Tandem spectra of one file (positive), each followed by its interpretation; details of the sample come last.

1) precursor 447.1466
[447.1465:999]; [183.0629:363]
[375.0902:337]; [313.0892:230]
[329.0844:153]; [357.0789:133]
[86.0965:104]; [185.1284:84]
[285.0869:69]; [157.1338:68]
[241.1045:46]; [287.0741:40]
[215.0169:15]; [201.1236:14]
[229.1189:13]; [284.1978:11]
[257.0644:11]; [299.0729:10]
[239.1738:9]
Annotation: Small ions: 157.1338 C8H17N2O+, 86.0965 C5H12N+. Often a marker: 86.0965 (leucine or isoleucine immonium); isomers are possible. Candidate ion formulas, none certain: C15H23N6O10+ 0.35. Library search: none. tR 328 s.

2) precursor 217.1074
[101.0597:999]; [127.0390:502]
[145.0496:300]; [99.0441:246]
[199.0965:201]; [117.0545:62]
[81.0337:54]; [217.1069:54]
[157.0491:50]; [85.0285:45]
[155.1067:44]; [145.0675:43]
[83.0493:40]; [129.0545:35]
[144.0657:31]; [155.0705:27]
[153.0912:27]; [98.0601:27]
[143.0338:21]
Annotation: Ion formula probably C10H17O5+. tR 333 s.
Annotated peaks: 81.0337: C5H5O+ (C5H12O4 lost); 85.0285: C4H5O2+ (C6H12O3 lost); 99.0441: C5H7O2+ (C5H10O3 lost); 101.0597: C5H9O2+ (C5H8O3 lost); 117.0545: C5H9O3+ (C5H8O2 lost); 127.0390: C6H7O3+ (C4H10O2 lost); 145.0496: C6H9O4+ (C4H8O lost); 155.1067: C9H15O2+ (CH2O3 lost); 157.0491: C7H9O4+ (C3H8O lost); 199.0965: C10H15O4+ (H2O lost); 217.1069: C10H17O5+ (precursor)

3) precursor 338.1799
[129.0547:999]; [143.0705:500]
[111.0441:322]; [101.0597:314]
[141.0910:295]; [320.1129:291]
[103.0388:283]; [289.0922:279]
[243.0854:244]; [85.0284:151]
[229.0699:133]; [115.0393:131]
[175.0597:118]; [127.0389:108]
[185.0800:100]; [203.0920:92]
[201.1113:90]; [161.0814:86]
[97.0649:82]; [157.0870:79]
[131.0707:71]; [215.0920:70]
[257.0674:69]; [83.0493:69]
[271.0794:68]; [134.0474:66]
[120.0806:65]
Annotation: Ion C14H28NO8+, likely [M+NH4]+ of C14H24O8; structure open. A better scan would help confirm this. tR 340 s.
Annotated peaks: 83.0493: C5H7O+; 85.0284: C4H5O2+; 97.0649: C6H9O+; 101.0597: C5H9O2+; 103.0388: C4H7O3+; 111.0441: C6H7O2+; 115.0393: C5H7O3+; 127.0389: C6H7O3+; 129.0547: C6H9O3+; 131.0707: C6H11O3+; 141.0910: C8H13O2+ (C6H15NO6 lost); 143.0705: C7H11O3+ (C7H17NO5 lost); 157.0870: C8H13O3+ (C6H15NO5 lost); 161.0814: C7H13O4+ (C7H15NO4 lost); 175.0597: C7H11O5+ (C7H17NO3 lost); 185.0800: C9H13O4+ (C5H15NO4 lost); 201.1113: C10H17O4+ (C4H11NO4 lost); 203.0920: C9H15O5+ (C5H13NO3 lost); 243.0854: C11H15O6+ (C3H13NO2 lost)

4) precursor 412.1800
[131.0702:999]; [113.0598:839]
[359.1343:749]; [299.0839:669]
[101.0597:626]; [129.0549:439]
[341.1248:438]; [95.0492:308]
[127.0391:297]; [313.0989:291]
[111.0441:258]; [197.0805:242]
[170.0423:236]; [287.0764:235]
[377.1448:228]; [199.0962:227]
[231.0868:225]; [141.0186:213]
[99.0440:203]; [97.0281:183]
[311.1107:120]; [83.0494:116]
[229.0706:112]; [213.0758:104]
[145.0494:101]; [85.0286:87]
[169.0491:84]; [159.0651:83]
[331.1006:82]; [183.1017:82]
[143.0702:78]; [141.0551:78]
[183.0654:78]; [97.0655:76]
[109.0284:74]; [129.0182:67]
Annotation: Ion formula probably C16H30NO11+. tR 332 s.
Annotated peaks: 83.0494: C5H7O+; 85.0286: C4H5O2+; 95.0492: C6H7O+; 97.0281: C5H5O2+; 97.0655: C6H9O+; 99.0440: C5H7O2+; 101.0597: C5H9O2+; 109.0284: C6H5O2+; 111.0441: C6H7O2+; 113.0598: C6H9O2+; 127.0391: C6H7O3+; 129.0182: C5H5O4+; 129.0549: C6H9O3+; 131.0702: C6H11O3+; 141.0186: C6H5O4+; 141.0551: C7H9O3+; 143.0702: C7H11O3+; 145.0494: C6H9O4+; 159.0651: C7H11O4+; 169.0491: C8H9O4+; 183.0654: C9H11O4+; 183.1017: C10H15O3+; 197.0805: C10H13O4+; 199.0962: C10H15O4+; 213.0758: C10H13O5+ (C6H17NO6 lost); 231.0868: C10H15O6+ (C6H15NO5 lost); 341.1248: C16H21O8+ (H9NO3 lost); 359.1343: C16H23O9+ (2 H2O + NH3 lost); 377.1448: C16H25O10+ (H2O + NH3 lost)

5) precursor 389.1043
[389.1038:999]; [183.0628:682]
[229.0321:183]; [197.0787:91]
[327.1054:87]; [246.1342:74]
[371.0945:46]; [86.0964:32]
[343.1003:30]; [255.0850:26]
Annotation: Ion C14H22NaO11+, likely [M+Na]+ of C14H22O11; structure open. tR 347 s.
Annotated peaks: 183.0628: C7H12NaO4+; 197.0787: C8H14NaO4+ (C6H8O7 lost); 229.0321: C7H10NaO7+ (C7H12O4 lost); 327.1054: C13H20NaO8+ (CH2O3 lost); 343.1003: C13H20NaO9+ (CH2O2 lost); 371.0945: C14H20NaO10+ (H2O lost); 389.1038: C14H22NaO11+ (precursor)

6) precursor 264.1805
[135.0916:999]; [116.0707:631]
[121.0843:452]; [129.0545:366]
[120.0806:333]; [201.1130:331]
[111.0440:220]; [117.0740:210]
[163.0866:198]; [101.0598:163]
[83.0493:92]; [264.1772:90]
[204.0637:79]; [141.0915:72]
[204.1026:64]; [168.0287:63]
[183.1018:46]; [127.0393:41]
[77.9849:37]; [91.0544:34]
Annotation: Ion formula probably C12H26NO5+. tR 334 s.
Annotated peaks: 83.0493: C5H7O+ (C7H19NO4 lost); 101.0598: C5H9O2+ (C7H17NO3 lost); 111.0440: C6H7O2+ (C6H19NO3 lost); 127.0393: C6H7O3+ (C6H19NO2 lost); 129.0545: C6H9O3+ (C6H17NO2 lost); 141.0915: C8H13O2+ (C4H13NO3 lost); 183.1018: C10H15O3+ (C2H11NO2 lost); 201.1130: C10H17O4+ (C2H9NO lost)

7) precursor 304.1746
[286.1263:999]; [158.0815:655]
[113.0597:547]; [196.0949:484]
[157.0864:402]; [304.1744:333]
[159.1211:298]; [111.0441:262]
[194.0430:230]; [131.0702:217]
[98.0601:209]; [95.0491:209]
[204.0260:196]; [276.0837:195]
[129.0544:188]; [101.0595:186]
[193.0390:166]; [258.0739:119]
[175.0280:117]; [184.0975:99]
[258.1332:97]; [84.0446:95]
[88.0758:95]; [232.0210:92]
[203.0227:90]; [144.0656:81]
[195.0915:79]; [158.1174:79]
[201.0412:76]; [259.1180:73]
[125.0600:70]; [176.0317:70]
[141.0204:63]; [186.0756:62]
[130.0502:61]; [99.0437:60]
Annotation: Small ions: 158.0815 C7H12NO3+, 157.0864 C8H13O3+, 144.0656 C6H10NO3+, 130.0502 C5H8NO3+, 125.0600 C7H9O2+, 111.0441 C6H7O2+, 98.0601 C5H8NO+, 88.0758 C4H10NO+, 84.0446 C4H6NO+. Formula: undetermined. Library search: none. tR 333 s.

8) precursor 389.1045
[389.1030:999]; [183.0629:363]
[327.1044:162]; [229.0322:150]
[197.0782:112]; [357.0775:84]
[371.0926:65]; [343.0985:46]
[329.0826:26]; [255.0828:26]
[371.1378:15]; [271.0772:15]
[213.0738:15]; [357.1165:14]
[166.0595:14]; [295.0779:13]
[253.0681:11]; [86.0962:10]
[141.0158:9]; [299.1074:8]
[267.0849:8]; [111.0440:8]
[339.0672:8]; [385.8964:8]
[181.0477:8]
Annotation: Ion C14H22NaO11+, likely [M+Na]+ of C14H22O11; structure open. tR 334 s.
Annotated peaks: 183.0629: C7H12NaO4+; 197.0782: C8H14NaO4+ (C6H8O7 lost); 213.0738: C8H14NaO5+ (C6H8O6 lost); 229.0322: C7H10NaO7+ (C7H12O4 lost); 255.0828: C10H16NaO6+ (C4H6O5 lost); 327.1044: C13H20NaO8+ (CH2O3 lost); 343.0985: C13H20NaO9+ (CH2O2 lost); 357.0775: C13H18NaO10+ (CH4O lost); 389.1030: C14H22NaO11+ (precursor)

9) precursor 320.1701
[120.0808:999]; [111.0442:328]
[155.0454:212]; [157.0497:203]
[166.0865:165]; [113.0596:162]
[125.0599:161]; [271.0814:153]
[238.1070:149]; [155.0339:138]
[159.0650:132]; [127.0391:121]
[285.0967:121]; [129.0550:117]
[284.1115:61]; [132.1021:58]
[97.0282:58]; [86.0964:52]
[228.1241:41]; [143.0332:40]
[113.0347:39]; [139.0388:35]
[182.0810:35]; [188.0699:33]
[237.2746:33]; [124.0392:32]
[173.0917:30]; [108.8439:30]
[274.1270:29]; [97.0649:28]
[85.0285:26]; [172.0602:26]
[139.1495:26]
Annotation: Ion formula probably C14H26NO7+. tR 328 s.
Annotated peaks: 86.0964: C5H12N+; 97.0282: C5H5O2+; 111.0442: C6H7O2+; 113.0596: C6H9O2+; 120.0808: C8H10N+; 125.0599: C7H9O2+ (C7H17NO5 lost); 127.0391: C6H7O3+ (C8H19NO4 lost); 129.0550: C6H9O3+ (C8H17NO4 lost); 132.1021: C6H14NO2+ (C8H12O5 lost); 143.0332: C6H7O4+ (C8H19NO3 lost); 155.0339: C7H7O4+ (C7H19NO3 lost); 157.0497: C7H9O4+ (C7H17NO3 lost); 159.0650: C7H11O4+ (C7H15NO3 lost); 166.0865: C9H12NO2+ (C5H14O5 lost); 228.1241: C11H18NO4+ (C3H8O3 lost); 238.1070: C12H16NO4+ (C2H10O3 lost)

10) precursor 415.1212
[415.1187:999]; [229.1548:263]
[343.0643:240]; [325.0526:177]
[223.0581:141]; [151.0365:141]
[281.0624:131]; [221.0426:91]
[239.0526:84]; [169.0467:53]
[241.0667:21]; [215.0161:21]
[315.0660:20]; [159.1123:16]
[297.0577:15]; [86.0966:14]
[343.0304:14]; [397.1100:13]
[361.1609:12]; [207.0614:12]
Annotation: Ion C16H24NaO11+, likely [M+Na]+ of C16H24O11; structure open. tR 337 s.
Annotated peaks: 151.0365: C6H8NaO3+; 169.0467: C6H10NaO4+; 215.0161: C6H8NaO7+; 221.0426: C9H10NaO5+ (C7H14O6 lost); 223.0581: C9H12NaO5+ (C7H12O6 lost); 239.0526: C9H12NaO6+ (C7H12O5 lost); 281.0624: C11H14NaO7+ (C5H10O4 lost); 297.0577: C11H14NaO8+ (C5H10O3 lost); 325.0526: C12H14NaO9+ (C4H10O2 lost); 397.1100: C16H22NaO10+ (H2O lost); 415.1187: C16H24NaO11+ (precursor)

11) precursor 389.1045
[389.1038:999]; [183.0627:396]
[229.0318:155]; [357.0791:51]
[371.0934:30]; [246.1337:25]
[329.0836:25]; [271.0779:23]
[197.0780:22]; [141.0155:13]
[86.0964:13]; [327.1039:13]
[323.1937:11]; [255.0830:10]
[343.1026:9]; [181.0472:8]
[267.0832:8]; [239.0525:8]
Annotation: Ion C14H22NaO11+, likely [M+Na]+ of C14H22O11; structure open. tR 340 s.
Annotated peaks: 183.0627: C7H12NaO4+; 197.0780: C8H14NaO4+ (C6H8O7 lost); 229.0318: C7H10NaO7+ (C7H12O4 lost); 271.0779: C10H16NaO7+ (C4H6O4 lost); 329.0836: C12H18NaO9+ (C2H4O2 lost); 357.0791: C13H18NaO10+ (CH4O lost); 371.0934: C14H20NaO10+ (H2O lost); 389.1038: C14H22NaO11+ (precursor)

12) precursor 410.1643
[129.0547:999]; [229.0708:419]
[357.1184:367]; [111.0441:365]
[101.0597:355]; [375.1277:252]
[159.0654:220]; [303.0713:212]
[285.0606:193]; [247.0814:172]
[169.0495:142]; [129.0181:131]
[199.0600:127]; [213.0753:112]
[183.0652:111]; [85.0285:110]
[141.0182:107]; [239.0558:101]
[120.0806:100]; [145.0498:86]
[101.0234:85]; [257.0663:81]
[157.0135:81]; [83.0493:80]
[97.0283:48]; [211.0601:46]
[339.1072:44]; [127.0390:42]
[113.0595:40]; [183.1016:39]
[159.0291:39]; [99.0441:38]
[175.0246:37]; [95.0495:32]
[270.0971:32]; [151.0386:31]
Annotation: Ion C16H28NO11+, likely [M+NH4]+ of C16H24O11; structure open. tR 339 s.
Annotated peaks: 83.0493: C5H7O+; 85.0285: C4H5O2+; 97.0283: C5H5O2+; 101.0234: C4H5O3+; 101.0597: C5H9O2+; 111.0441: C6H7O2+; 127.0390: C6H7O3+; 129.0181: C5H5O4+; 129.0547: C6H9O3+; 141.0182: C6H5O4+; 145.0498: C6H9O4+; 157.0135: C6H5O5+; 159.0654: C7H11O4+; 169.0495: C8H9O4+; 183.0652: C9H11O4+; 199.0600: C9H11O5+; 211.0601: C10H11O5+ (C6H17NO6 lost); 213.0753: C10H13O5+ (C6H15NO6 lost); 229.0708: C10H13O6+ (C6H15NO5 lost); 247.0814: C10H15O7+ (C6H13NO4 lost); 339.1072: C16H19O8+ (H9NO3 lost); 357.1184: C16H21O9+ (2 H2O + NH3 lost); 375.1277: C16H23O10+ (H2O + NH3 lost)

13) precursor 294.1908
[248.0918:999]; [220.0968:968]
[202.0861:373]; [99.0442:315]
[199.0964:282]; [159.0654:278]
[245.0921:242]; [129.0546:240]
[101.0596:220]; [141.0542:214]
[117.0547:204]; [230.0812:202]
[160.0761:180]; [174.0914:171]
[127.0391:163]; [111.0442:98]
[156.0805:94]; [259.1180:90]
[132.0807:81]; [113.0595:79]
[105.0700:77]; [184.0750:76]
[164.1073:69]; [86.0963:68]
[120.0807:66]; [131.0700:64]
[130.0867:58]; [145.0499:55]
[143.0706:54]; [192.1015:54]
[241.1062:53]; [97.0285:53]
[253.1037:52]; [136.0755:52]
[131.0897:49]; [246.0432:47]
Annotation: The ion is C13H28NO6+. A better scan would help confirm this. Some main peaks are unassigned, so the spectrum may be mixed. tR 338 s.

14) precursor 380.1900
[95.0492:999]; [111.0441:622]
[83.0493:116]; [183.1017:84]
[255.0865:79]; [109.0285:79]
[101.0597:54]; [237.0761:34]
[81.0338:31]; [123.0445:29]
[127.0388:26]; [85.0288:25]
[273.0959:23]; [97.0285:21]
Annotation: Small ions: 109.0285 C6H5O2+, 101.0597 C5H9O2+, 95.0492 C6H7O+, 83.0493 C5H7O+. Candidate ion formulas, none certain: C16H30NO9+ 0.15; C20H30NO4S+ 0.12. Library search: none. tR 346 s.

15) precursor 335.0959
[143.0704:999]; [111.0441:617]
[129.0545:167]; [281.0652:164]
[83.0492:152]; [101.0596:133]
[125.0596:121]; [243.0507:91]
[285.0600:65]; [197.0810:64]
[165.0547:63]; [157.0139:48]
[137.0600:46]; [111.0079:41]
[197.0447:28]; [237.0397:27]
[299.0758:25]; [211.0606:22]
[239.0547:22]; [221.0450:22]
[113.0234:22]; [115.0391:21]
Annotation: Ion formula probably C13H19O10+. tR 337 s.
Annotated peaks: 83.0492: C5H7O+; 101.0596: C5H9O2+; 111.0079: C5H3O3+; 111.0441: C6H7O2+; 125.0596: C7H9O2+; 129.0545: C6H9O3+; 137.0600: C8H9O2+ (C5H10O8 lost); 143.0704: C7H11O3+ (C6H8O7 lost); 157.0139: C6H5O5+ (C7H14O5 lost); 165.0547: C9H9O3+ (C4H10O7 lost); 197.0810: C10H13O4+ (C3H6O6 lost); 243.0507: C10H11O7+ (C3H8O3 lost); 281.0652: C13H13O7+ (3 H2O lost); 285.0600: C12H13O8+ (CH6O2 lost)

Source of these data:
Species: Serratia plymuthica
Mass spectrometer: Q-Exactive
Preparation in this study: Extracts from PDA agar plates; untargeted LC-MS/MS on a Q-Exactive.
Medium: PDA agar
Treatment: monoculture
Dataset: Fusarium - Serratia Interaction
